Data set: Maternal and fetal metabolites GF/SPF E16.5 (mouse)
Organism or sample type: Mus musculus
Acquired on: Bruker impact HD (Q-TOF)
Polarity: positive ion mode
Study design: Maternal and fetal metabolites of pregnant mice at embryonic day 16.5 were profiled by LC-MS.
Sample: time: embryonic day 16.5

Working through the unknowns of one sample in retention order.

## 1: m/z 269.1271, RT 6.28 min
> 40 %:
269.1273 [C16H17N2O2+ precursor]
10–40 %:
197.1119 211.0859 [C13H11N2O+ loss of C3H6O] 224.1056 [C15H14NO+ loss of CH3NO] 225.1031 226.1089 241.1299 [C15H17N2O+ loss of CO]
≤ 10 %:
152.0492 [C11H6N+] 167.0759 172.0745 [C11H10NO+ loss of C5H7NO] 178.0819 181.0901 183.1036 184.0969 198.0912 [C13H12NO+ loss of C3H5NO] 198.1136 209.0808 210.0819 213.1391 [C14H17N2+ loss of C2O2] 220.0722 [C15H10NO+ loss of CH7NO] 227.1150 252.0975
Best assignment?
Likely formula C16H16N2O2 ([M+H]+, ion C16H17N2O2+).
Ranked candidates for C16H16N2O2 [M+H]+: COc1ccc2c3c([nH]c2c1)C1=CCCC(=O)N1CC3, p=7%; CC1=CC2Cc3[nH]c(=O)ccc3C3(C1)NC(=O)C(C)=C23, p=4%; COc1ccc2c3c([nH]c2c1)C1=CC(=O)CCN1CC3, p=4%; C=C1C=C(C)c2cc3c(C)cc(O)nc3c(O)c2N1C, p=3%; COc1ccc2[nH]c3c(c2c1)CCN1C(=O)CCC=C31, p=3%; something else, p=79%

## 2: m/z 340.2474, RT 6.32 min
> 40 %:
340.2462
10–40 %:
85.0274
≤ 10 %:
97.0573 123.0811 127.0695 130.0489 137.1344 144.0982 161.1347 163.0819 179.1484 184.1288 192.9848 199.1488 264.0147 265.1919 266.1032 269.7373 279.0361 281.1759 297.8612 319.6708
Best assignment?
Best ion formula, uncertain: C19H34NO4+.

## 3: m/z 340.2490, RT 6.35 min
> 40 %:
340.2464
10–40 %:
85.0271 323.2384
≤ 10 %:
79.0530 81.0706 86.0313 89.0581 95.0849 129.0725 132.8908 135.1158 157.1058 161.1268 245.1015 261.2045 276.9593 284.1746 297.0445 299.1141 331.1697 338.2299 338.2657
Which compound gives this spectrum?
Best ion formula, uncertain: C19H34NO4+.

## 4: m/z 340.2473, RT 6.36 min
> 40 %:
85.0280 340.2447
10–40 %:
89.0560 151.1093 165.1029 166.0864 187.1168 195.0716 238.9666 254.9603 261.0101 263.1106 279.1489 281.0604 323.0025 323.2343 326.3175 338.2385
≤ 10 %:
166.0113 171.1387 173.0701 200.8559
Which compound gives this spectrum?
Best ion formula, uncertain: C19H34NO4+.

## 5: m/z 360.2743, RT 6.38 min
> 40 %:
360.2737 [C19H38NO5+ precursor]
10–40 %:
85.0275 [C4H5O2+]
≤ 10 %:
79.0547 [C6H7+] 144.1028 145.0450 146.0518 163.1503 181.1572 [C12H21O+] 237.1103 283.1919 284.1888 301.1966 [C16H29O5+ loss of C3H9N] 321.1071 341.2421 351.0430
Which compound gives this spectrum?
Best ion formula, uncertain: C19H38NO5+. Class: Fatty Acyls.

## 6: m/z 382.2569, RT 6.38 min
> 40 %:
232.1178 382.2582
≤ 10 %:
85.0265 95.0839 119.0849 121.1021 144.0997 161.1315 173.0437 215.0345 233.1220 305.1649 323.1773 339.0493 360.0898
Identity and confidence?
Small ions: 161.1315 C12H17+, 119.0849 C9H11+. Ranked ion formulas (unconfirmed): C21H36NO5+ (51% of fragment height).

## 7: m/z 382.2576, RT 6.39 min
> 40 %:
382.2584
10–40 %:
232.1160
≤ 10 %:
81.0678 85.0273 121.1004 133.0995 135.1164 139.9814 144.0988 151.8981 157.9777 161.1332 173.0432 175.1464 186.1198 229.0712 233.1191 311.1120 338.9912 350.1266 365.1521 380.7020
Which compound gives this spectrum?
Small ions: 135.1164 C10H15+, 121.1004 C9H13+. Ranked ion formulas (unconfirmed): C21H36NO5+ (46% of fragment height).

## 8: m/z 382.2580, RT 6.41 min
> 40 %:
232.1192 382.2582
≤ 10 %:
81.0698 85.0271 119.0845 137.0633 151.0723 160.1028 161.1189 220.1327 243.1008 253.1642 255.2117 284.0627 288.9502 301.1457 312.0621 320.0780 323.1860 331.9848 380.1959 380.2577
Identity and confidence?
Small ions: 81.0698 C6H9+.

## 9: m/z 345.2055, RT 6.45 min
> 40 %:
345.2050
10–40 %:
97.0635 [C6H9O+] 109.0629 [C7H9O+]
≤ 10 %:
78.8799 95.0853 [C7H11+] 105.0714 109.1020 110.0661 118.0936 119.0835 [C9H11+] 133.1030 139.0191 243.1465 298.1768 299.0958 300.1550 315.1596 [C19H23O4+ loss of C2H6] 321.1165 327.1922 [C21H27O3+ loss of H2O] 334.7034 337.1071 343.1281
Identity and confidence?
Likely formula C21H28O4 ([M+H]+, ion C21H29O4+).
Ranked candidates for C21H28O4 [M+H]+: CC(=O)OC1C(=O)CC2C3CCC4=CC(=O)CCC4(C)C3CCC12C, p=6%; CC(=O)OCC12CCC3C(CCC4=CC(=O)CCC43C)C1CCC2=O, p=5%; CC12CCC(=O)C=C1CCC1C2CCC2(C)C1CC1OCC(=O)C12O, p=5%; something else, p=84%

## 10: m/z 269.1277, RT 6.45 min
> 40 %:
254.1040 269.1270 [C16H17N2O2+ precursor]
10–40 %:
211.0893 212.0991 225.0972 226.1105 239.0827 241.1321 [C15H17N2O+ loss of CO] 253.0923 255.1091
≤ 10 %:
84.0450 [C4H6NO+] 146.9569 170.0839 174.0823 181.0876 183.0912 [C12H11N2+ loss of C4H6O2] 184.1008 197.1040 213.1406 224.0984 227.1162 250.1193
Which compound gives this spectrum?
Likely formula C16H16N2O2 ([M+H]+, ion C16H17N2O2+).

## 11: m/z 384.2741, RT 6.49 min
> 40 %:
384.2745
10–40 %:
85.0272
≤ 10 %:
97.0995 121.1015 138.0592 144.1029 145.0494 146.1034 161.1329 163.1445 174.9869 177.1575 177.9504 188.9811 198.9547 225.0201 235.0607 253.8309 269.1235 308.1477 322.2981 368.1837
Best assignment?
Best ion formula, uncertain: C21H38NO5+.

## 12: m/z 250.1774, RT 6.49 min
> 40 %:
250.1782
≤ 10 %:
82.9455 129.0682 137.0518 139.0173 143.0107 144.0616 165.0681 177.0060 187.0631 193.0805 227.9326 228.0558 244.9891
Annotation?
Best ion formula, uncertain: C13H25NNaO2+. Another ion of the same compound would help confirm this.

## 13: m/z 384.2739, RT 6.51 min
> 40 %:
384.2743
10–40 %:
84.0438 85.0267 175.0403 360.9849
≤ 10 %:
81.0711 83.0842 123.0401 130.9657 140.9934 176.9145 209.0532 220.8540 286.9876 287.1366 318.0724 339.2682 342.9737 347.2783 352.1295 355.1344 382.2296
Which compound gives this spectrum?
Best ion formula, uncertain: C21H38NO5+.

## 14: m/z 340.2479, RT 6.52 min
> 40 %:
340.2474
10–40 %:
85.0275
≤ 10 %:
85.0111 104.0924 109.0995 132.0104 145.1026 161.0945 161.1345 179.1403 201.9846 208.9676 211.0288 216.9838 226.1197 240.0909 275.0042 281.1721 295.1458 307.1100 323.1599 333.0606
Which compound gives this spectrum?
Best ion formula, uncertain: C19H34NO4+.

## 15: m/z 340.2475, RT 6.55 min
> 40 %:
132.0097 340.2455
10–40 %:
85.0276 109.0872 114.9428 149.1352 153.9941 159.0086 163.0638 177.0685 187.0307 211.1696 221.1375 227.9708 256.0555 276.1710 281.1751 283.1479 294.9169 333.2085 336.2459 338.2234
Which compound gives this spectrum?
Best ion formula, uncertain: C19H34NO4+. A better scan would help confirm this. Some main peaks are unassigned, so the spectrum may be mixed.
